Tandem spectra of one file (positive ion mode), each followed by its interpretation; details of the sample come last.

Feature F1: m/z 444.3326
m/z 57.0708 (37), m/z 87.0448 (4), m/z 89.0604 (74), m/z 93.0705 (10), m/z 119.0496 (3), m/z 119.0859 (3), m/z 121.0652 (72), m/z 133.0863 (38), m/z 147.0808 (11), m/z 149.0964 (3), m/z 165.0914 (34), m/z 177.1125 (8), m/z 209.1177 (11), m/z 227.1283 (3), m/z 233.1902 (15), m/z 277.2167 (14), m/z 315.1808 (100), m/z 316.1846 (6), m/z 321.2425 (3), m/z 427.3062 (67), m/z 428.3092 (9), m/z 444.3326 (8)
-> [M+NH4]+ of C24H42O6, probably CC(C)(C)CC(C)(C)c1ccc(OCCOCCOCCOCCOCCO)cc1. RT 1.3 min.
Peak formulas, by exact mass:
444.3326 precursor
427.3062 C24H43O6+ (loss of NH3)
315.1808 C16H27O6+
233.1902 C16H25O+
209.1177 C12H17O3+
165.0914 C10H13O2+
147.0808 C10H11O+
121.0652 C8H9O+
93.0705 C7H9+
87.0448 C4H7O2+
57.0708 C4H9+
Possible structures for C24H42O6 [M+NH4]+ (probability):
CC(C)(C)CC(C)(C)c1ccc(OCCOCCOCCOCCOCCO)cc1 (77%)
something else (23%)

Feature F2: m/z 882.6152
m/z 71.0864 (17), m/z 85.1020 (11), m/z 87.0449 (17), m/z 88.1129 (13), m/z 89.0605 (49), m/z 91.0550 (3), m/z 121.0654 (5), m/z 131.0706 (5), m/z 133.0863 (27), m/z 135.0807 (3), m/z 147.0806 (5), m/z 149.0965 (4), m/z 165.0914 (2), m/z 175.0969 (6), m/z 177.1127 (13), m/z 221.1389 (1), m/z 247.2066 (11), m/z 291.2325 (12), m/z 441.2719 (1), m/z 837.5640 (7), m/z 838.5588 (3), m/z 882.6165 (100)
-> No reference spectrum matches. Formula: undetermined. Fragments with one fitting formula: 121.0654 C8H9O+, 91.0550 C7H7+, 89.0605 C4H9O2+, 88.1129 C5H14N+, 87.0449 C4H7O2+, 85.1020 C6H13+, 71.0864 C5H11+. Possible markers: 89.0605 (polyethylene glycol unit). RT 1.3 min.

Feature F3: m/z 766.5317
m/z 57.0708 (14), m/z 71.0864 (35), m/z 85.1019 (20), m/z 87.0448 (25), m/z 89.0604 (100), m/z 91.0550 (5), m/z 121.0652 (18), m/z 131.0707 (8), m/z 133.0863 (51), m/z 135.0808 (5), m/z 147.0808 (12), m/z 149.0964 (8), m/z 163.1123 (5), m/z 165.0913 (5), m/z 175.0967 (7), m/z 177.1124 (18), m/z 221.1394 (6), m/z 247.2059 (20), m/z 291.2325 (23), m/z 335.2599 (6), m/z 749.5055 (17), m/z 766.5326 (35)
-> Tentatively CCCCCCCCCc1ccc(OCCOCCOCCOCCOCCOCCOCCOCCOCCOCCOCCOCCO)cc1 or a related isomer (C39H72O13, [M+NH4]+). RT 1.3 min.
Peak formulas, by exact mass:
766.5326 precursor
749.5055 C39H73O13+ (loss of NH3)
335.2599 C21H35O3+
291.2325 C19H31O2+
247.2059 C17H27O+
221.1394 C10H21O5+
177.1124 C8H17O4+
175.0967 C8H15O4+
165.0913 C10H13O2+
163.1123 C11H15O+
149.0964 C10H13O+
147.0808 C10H11O+
135.0808 C9H11O+
133.0863 C6H13O3+
131.0707 C6H11O3+
121.0652 C8H9O+
91.0550 C7H7+
89.0604 C4H9O2+
87.0448 C4H7O2+
85.1019 C6H13+
71.0864 C5H11+
57.0708 C4H9+
Possible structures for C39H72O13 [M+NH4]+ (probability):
CCCCCCCCCc1ccc(OCCOCCOCCOCCOCCOCCOCCOCCOCCOCCOCCOCCO)cc1 (33%)
CCCCCCC(C)(C)c1ccc(OCCOCCOCCOCCOCCOCCOCCOCCOCCOCCOCCOCCO)cc1 (4%)
something else (63%)

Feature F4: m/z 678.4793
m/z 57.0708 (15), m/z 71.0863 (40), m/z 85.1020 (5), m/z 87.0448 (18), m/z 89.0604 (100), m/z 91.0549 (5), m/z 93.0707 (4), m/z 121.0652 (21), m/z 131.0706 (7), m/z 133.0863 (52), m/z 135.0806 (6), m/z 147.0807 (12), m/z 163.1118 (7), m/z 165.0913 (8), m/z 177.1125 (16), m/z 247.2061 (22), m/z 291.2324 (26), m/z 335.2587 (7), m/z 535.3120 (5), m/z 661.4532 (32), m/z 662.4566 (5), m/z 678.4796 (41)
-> Tentatively CC(C)CCCCCCc1ccc(OCCOCCOCCOCCOCCOCCOCCOCCOCCOCCO)cc1 or a related isomer (C35H64O11, [M+NH4]+). RT 1.3 min.
Peak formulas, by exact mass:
678.4796 precursor
661.4532 C35H65O11+ (loss of NH3)
535.3120 C26H47O11+
335.2587 C21H35O3+
291.2324 C19H31O2+
247.2061 C17H27O+
177.1125 C8H17O4+
165.0913 C10H13O2+
163.1118 C11H15O+
147.0807 C10H11O+
135.0806 C9H11O+
133.0863 C6H13O3+
131.0706 C6H11O3+
121.0652 C8H9O+
93.0707 C7H9+
91.0549 C7H7+
89.0604 C4H9O2+
87.0448 C4H7O2+
85.1020 C6H13+
71.0863 C5H11+
57.0708 C4H9+
Possible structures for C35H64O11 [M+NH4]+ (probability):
CCCCCCCCCc1ccc(OCCOCCOCCOCCOCCOCCOCCOCCOCCOCCO)cc1 (29%)
CCCCCCC(C)(C)c1ccc(OCCOCCOCCOCCOCCOCCOCCOCCOCCOCCO)cc1 (14%)
CC(C)C(C)CC(C)(C)c1ccc(OCCOCCOCCOCCOCCOCCOCCOCCOCCOCCO)cc1 (6%)
CC(C)CCCCCCc1ccc(OCCOCCOCCOCCOCCOCCOCCOCCOCCOCCO)cc1 (3%)
something else (48%)

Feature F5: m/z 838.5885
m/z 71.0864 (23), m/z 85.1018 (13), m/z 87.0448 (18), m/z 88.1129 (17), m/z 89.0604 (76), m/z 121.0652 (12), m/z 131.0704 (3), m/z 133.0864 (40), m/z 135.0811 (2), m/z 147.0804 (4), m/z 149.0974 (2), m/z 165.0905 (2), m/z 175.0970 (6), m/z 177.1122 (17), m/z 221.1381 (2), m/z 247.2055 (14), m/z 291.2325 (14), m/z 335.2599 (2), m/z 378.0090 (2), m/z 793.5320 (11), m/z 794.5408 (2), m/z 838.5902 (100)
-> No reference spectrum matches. Formula: undetermined. Neutral losses: C2H7N to 793.5320. Fragments with one fitting formula: 89.0604 C4H9O2+, 88.1129 C5H14N+, 87.0448 C4H7O2+, 85.1018 C6H13+, 71.0864 C5H11+. Possible markers: 89.0604 (polyethylene glycol unit). RT 1.3 min.

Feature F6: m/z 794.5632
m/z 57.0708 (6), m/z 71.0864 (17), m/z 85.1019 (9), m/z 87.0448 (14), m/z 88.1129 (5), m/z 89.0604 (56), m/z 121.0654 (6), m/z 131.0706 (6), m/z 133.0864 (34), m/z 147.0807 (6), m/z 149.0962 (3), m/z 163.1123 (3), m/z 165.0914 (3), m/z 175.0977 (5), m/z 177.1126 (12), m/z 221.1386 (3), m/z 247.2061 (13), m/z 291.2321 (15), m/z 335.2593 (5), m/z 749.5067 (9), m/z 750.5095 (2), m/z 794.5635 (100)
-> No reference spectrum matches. Formula: undetermined. Neutral losses: C2H7N to 749.5067. Fragments with one fitting formula: 121.0654 C8H9O+, 89.0604 C4H9O2+, 88.1129 C5H14N+, 87.0448 C4H7O2+, 85.1019 C6H13+, 71.0864 C5H11+, 57.0708 C4H9+. Possible markers: 89.0604 (polyethylene glycol unit). RT 1.3 min.

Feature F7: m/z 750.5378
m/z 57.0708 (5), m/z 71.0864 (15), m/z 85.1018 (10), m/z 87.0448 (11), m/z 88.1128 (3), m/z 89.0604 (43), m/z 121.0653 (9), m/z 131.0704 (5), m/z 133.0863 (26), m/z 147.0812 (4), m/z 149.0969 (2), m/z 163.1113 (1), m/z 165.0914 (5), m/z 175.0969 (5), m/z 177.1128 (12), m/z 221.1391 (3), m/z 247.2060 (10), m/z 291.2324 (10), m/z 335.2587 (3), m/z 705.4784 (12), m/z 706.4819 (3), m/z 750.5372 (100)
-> Tentative composition C39H76NO12+. RT 1.3 min.
Peak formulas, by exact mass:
750.5372 precursor
335.2587 C21H35O3+
291.2324 C19H31O2+
247.2060 C17H27O+
221.1391 C10H21O5+
177.1128 C8H17O4+
175.0969 C8H15O4+
165.0914 C10H13O2+
149.0969 C10H13O+
147.0812 C10H11O+
133.0863 C6H13O3+
131.0704 C6H11O3+
121.0653 C8H9O+
89.0604 C4H9O2+
87.0448 C4H7O2+
85.1018 C6H13+
71.0864 C5H11+
57.0708 C4H9+
Possible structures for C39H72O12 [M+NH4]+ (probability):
CCCCCCCCCc1ccc(OCCOCCOCCOCCOCCOCCOCCOCCOCCOCCOCCOCC)cc1 (13%)
something else (87%)

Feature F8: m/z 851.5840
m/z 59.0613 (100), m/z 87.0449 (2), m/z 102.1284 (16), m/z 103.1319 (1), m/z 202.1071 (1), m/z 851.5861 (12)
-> Tentative composition C43H83N2O14+. Another ion of the same compound would help confirm this. RT 1.4 min.
Peak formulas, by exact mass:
851.5861 precursor
102.1284 C6H16N+
59.0613 C2H7N2+

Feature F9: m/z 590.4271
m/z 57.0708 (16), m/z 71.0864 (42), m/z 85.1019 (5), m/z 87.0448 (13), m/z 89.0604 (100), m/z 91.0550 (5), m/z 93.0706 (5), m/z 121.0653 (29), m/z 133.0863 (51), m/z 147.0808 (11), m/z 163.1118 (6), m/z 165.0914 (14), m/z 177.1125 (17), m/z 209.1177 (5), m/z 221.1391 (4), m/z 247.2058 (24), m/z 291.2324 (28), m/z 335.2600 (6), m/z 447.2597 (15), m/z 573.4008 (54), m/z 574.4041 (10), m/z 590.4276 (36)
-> Tentatively CCCCCCCCCc1ccc(OCCOCCOCCOCCOCCOCCOCCOCCO)cc1 or a related isomer (C31H56O9, [M+NH4]+). RT 1.4 min.
Peak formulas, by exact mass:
590.4276 precursor
573.4008 C31H57O9+ (loss of NH3)
447.2597 C22H39O9+
291.2324 C19H31O2+
209.1177 C12H17O3+
165.0914 C10H13O2+
163.1118 C11H15O+
147.0808 C10H11O+
121.0653 C8H9O+
93.0706 C7H9+
91.0550 C7H7+
87.0448 C4H7O2+
85.1019 C6H13+
71.0864 C5H11+
57.0708 C4H9+
Possible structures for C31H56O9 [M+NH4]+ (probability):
CCCCCCCCCc1ccc(OCCOCCOCCOCCOCCOCCOCCOCCO)cc1 (42%)
CCCCCCC(C)(C)c1ccc(OCCOCCOCCOCCOCCOCCOCCOCCO)cc1 (7%)
CCC(C)CCC(CC)c1ccc(OCCOCCOCCOCCOCCOCCOCCOCCO)cc1 (3%)
something else (48%)

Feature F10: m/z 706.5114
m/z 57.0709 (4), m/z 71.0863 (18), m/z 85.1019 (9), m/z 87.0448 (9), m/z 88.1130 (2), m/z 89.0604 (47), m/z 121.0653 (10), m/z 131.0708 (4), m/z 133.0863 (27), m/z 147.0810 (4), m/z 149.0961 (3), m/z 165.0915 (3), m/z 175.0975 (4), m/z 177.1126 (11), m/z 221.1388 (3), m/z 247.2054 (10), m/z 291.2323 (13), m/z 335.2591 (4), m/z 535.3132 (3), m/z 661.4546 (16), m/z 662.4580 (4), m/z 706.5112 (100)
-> Tentatively CCCCCCCCCc1ccc(OCCOCCOCCOCCOCCOCCOCCOCCOCCOCCOCC)cc1 or a related isomer (C37H68O11, [M+NH4]+). RT 1.4 min.
Peak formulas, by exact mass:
706.5112 precursor
661.4546 C35H65O11+ (loss of C2H7N)
535.3132 C26H47O11+
335.2591 C21H35O3+
291.2323 C19H31O2+
175.0975 C8H15O4+
165.0915 C10H13O2+
149.0961 C10H13O+
147.0810 C10H11O+
131.0708 C6H11O3+
121.0653 C8H9O+
87.0448 C4H7O2+
85.1019 C6H13+
71.0863 C5H11+
57.0709 C4H9+
Possible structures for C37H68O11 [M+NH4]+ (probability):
CCCCCCCCCc1ccc(OCCOCCOCCOCCOCCOCCOCCOCCOCCOCCOCC)cc1 (23%)
CCCCCCCCCCCc1ccc(OCCOCCOCCOCCOCCOCCOCCOCCOCCOCCO)cc1 (in silico) (4%)
something else (73%)

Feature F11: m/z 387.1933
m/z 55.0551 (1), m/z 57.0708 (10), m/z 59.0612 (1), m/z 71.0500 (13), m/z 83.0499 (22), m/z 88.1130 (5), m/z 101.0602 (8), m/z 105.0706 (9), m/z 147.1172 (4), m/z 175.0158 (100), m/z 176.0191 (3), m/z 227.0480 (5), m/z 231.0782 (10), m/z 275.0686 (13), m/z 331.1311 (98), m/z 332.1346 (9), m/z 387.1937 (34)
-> Tentative composition C21H27N2O5+. RT 1.4 min.
Peak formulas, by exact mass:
387.1937 precursor
331.1311 C17H19N2O5+ (loss of C4H8)
275.0686 C13H11N2O5+
231.0782 C12H11N2O3+
105.0706 C8H9+
101.0602 C5H9O2+
88.1130 C5H14N+
83.0499 C5H7O+
71.0500 C4H7O+
57.0708 C4H9+

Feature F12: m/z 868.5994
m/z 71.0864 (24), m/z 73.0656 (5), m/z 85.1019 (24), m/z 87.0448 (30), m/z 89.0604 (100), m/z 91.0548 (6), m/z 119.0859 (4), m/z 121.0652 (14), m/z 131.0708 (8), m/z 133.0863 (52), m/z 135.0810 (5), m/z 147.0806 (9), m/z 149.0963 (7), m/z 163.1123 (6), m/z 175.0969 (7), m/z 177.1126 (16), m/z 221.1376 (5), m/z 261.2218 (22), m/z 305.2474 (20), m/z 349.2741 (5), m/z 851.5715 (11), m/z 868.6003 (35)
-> Tentative composition C44H86NO15+. RT 1.4 min.
Peak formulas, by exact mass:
868.6003 precursor
349.2741 C22H37O3+
261.2218 C18H29O+
177.1126 C8H17O4+
175.0969 C8H15O4+
163.1123 C11H15O+
149.0963 C10H13O+
147.0806 C10H11O+
135.0810 C9H11O+
133.0863 C6H13O3+
131.0708 C6H11O3+
121.0652 C8H9O+
119.0859 C9H11+
91.0548 C7H7+
89.0604 C4H9O2+
87.0448 C4H7O2+
85.1019 C6H13+
73.0656 C4H9O+
71.0864 C5H11+
Possible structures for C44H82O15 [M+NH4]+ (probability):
CCCCCCCCCCc1ccc(OCCOCCOCCOCCOCCOCCOCCOCCOCCOCCOCCOCCOCCOCCO)cc1 (in silico) (22%)
something else (78%)

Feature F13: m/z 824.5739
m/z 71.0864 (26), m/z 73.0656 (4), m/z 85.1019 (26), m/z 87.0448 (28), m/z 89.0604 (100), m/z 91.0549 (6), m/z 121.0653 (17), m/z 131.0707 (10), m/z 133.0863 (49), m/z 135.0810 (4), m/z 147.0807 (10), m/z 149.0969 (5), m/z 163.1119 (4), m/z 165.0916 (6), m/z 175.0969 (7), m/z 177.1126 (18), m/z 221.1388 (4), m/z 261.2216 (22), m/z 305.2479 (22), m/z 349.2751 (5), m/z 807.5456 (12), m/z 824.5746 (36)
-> Likely formula C42H78O14 ([M+NH4]+, ion C42H82NO14+). RT 1.4 min.
Peak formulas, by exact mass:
824.5746 precursor
349.2751 C22H37O3+
305.2479 C20H33O2+
261.2216 C18H29O+
221.1388 C10H21O5+
177.1126 C8H17O4+
175.0969 C8H15O4+
165.0916 C10H13O2+
163.1119 C11H15O+
149.0969 C10H13O+
147.0807 C10H11O+
135.0810 C9H11O+
133.0863 C6H13O3+
131.0707 C6H11O3+
121.0653 C8H9O+
91.0549 C7H7+
89.0604 C4H9O2+
87.0448 C4H7O2+
85.1019 C6H13+
73.0656 C4H9O+
71.0864 C5H11+
Possible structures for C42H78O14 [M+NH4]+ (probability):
CCCCCCCCCCc1ccc(OCCOCCOCCOCCOCCOCCOCCOCCOCCOCCOCCOCCOCCO)cc1 (in silico) (13%)
something else (87%)

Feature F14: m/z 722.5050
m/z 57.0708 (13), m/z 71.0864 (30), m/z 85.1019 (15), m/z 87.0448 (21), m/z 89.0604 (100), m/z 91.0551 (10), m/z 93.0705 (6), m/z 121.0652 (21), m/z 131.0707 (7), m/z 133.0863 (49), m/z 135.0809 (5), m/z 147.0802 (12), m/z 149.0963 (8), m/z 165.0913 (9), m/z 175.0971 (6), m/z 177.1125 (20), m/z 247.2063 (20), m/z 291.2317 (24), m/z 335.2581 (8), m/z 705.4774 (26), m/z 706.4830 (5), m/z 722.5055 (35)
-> Tentatively CCCCCCCCCc1ccc(OCCOCCOCCOCCOCCOCCOCCOCCOCCOCCOCCO)cc1 or a related isomer (C37H68O12, [M+NH4]+). RT 1.4 min.
Peak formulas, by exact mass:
722.5055 precursor
247.2063 C17H27O+
177.1125 C8H17O4+
175.0971 C8H15O4+
165.0913 C10H13O2+
149.0963 C10H13O+
135.0809 C9H11O+
133.0863 C6H13O3+
131.0707 C6H11O3+
121.0652 C8H9O+
93.0705 C7H9+
91.0551 C7H7+
89.0604 C4H9O2+
87.0448 C4H7O2+
85.1019 C6H13+
71.0864 C5H11+
57.0708 C4H9+
Possible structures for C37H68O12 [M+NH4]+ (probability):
CCCCCCCCCc1ccc(OCCOCCOCCOCCOCCOCCOCCOCCOCCOCCOCCO)cc1 (37%)
CCCCCCC(C)(C)c1ccc(OCCOCCOCCOCCOCCOCCOCCOCCOCCOCCOCCO)cc1 (11%)
CCC(C)CCC(CC)c1ccc(OCCOCCOCCOCCOCCOCCOCCOCCOCCOCCOCCO)cc1 (6%)
something else (46%)

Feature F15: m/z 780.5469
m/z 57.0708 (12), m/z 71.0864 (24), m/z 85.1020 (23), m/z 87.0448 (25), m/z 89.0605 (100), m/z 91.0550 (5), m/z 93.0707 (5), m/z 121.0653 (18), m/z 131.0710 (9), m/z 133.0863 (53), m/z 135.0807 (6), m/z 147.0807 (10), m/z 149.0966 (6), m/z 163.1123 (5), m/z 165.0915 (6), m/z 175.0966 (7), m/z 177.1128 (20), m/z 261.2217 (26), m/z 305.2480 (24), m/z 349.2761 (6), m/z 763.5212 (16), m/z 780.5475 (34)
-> Likely formula C40H74O13 ([M+NH4]+, ion C40H78NO13+). RT 1.4 min.
Peak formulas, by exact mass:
780.5475 precursor
763.5212 C40H75O13+ (loss of NH3)
349.2761 C22H37O3+
305.2480 C20H33O2+
261.2217 C18H29O+
177.1128 C8H17O4+
175.0966 C8H15O4+
165.0915 C10H13O2+
163.1123 C11H15O+
149.0966 C10H13O+
147.0807 C10H11O+
135.0807 C9H11O+
133.0863 C6H13O3+
131.0710 C6H11O3+
121.0653 C8H9O+
93.0707 C7H9+
91.0550 C7H7+
89.0605 C4H9O2+
87.0448 C4H7O2+
85.1020 C6H13+
71.0864 C5H11+
57.0708 C4H9+
Possible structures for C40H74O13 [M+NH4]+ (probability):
CCCCCCCCCCc1ccc(OCCOCCOCCOCCOCCOCCOCCOCCOCCOCCOCCOCCO)cc1 (in silico) (13%)
something else (87%)

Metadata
Organism: Homo sapiens
Method: positive mode (ESI+)
Extract: chloroform/methanol (2:1)
Material: plasma
Title: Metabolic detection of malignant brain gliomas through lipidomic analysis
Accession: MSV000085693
